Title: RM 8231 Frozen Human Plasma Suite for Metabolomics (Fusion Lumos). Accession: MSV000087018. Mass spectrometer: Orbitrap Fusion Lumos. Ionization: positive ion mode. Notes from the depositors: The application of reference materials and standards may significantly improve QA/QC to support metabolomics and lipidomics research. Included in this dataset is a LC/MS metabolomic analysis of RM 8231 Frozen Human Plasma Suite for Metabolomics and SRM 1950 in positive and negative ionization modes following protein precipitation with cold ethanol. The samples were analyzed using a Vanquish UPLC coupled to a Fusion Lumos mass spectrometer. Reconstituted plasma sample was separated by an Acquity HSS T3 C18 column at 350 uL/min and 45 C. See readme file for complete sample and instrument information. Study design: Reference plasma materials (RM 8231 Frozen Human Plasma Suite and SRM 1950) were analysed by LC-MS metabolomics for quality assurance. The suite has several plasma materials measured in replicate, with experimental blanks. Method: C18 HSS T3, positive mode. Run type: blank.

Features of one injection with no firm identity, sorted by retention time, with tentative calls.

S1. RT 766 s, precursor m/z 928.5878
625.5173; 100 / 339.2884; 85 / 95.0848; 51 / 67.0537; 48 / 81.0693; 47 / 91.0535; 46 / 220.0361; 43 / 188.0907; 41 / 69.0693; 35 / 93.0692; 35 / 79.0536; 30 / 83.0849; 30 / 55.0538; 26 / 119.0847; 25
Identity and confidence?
C49H87NO13P+; most likely C49H86NO13P as [M+H]+. No structure assigned.
Assigned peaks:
220.0361: C7H11NO5P+
188.0907: C8H14NO4+
119.0847: C9H11+
95.0848: C7H11+
93.0692: C7H9+
91.0535: C7H7+
83.0849: C6H11+
81.0693: C6H9+
79.0536: C6H7+
69.0693: C5H9+
67.0537: C5H7+
55.0538: C4H7+

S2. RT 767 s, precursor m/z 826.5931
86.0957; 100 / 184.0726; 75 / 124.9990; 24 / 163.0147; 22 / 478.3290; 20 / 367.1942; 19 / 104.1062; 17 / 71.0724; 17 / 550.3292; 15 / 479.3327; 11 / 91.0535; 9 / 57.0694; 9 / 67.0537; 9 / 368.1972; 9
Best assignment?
Best ion formula, uncertain: C46H85NO9P+. Likely class: Glycerophospholipids.
Assigned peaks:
479.3327: C28H47O6+
184.0726: C5H15NO4P+
163.0147: C5H8O4P+
124.9990: C2H6O4P+
104.1062: C5H14NO+
91.0535: C7H7+
86.0957: C5H12N+
67.0537: C5H7+
57.0694: C4H9+
Structure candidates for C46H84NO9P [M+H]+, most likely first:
CCCCCCCCCCCCCCCC(=O)OCC(COP(=O)([O-])OCC[N+](C)(C)C)OC(=O)CCCCCCCCCCCCCCCOc1ccccc1, p=14%
not listed, p=86%

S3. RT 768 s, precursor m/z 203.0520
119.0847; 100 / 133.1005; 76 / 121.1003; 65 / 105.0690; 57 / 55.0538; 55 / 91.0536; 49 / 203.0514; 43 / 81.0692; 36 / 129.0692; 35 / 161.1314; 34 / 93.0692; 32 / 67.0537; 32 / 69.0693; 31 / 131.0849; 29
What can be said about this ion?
Best ion formula, uncertain: C6H12NaO6+. The call may need more than this one scan.

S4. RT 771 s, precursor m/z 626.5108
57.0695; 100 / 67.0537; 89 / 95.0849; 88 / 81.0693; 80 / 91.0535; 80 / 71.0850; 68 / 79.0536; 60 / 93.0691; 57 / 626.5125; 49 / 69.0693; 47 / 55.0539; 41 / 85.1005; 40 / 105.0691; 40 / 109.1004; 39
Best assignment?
Fragments with one fitting formula: 109.1004 C8H13+, 105.0691 C8H9+, 95.0849 C7H11+, 93.0691 C7H9+, 91.0535 C7H7+, 85.1005 C6H13+, 81.0693 C6H9+, 79.0536 C6H7+, 71.0850 C5H11+, 69.0693 C5H9+, 67.0537 C5H7+, 57.0695 C4H9+, 55.0539 C4H7+. Candidate ion formulas, none certain: C40H68NO4+ 0.23.

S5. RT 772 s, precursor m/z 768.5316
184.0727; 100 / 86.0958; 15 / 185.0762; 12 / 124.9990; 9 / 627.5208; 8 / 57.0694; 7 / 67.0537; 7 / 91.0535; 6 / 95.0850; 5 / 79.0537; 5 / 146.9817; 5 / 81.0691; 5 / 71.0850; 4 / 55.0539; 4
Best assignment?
Fragments with one fitting formula: 95.0850 C7H11+, 91.0535 C7H7+, 86.0958 C5H12N+, 67.0537 C5H7+, 57.0694 C4H9+.

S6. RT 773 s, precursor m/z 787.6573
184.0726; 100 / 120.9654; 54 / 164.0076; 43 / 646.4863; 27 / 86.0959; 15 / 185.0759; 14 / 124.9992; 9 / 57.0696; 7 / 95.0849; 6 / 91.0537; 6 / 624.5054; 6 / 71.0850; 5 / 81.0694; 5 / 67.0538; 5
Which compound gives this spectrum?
Fragments with one fitting formula: 95.0849 C7H11+, 91.0537 C7H7+, 86.0959 C5H12N+, 81.0694 C6H9+, 71.0850 C5H11+, 57.0696 C4H9+.

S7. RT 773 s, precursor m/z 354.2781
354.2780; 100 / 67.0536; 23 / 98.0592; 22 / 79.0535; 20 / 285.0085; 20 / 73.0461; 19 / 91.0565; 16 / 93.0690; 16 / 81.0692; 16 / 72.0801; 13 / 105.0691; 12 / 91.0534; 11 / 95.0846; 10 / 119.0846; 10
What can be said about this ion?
Candidate ion formulas, none certain: C24H36NO+ 0.79. Top candidate: [M+H]+ of C24H35NO. If C24H36NO+: main product ions: 119.0846 C9H11+, 105.0691 C8H9+, 98.0592 C5H8NO+, 95.0846 C7H11+, 93.0690 C7H9+, 91.0534 C7H7+, 81.0692 C6H9+, 79.0535 C6H7+, 72.0801 C4H10N+, 67.0536 C5H7+.

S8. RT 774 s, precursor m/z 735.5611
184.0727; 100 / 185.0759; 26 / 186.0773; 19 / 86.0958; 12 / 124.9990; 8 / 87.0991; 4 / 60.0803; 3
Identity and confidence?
Fragments with one fitting formula: 86.0958 C5H12N+. Candidate ion formulas, none certain: C39H80N2O8P+ 0.27.
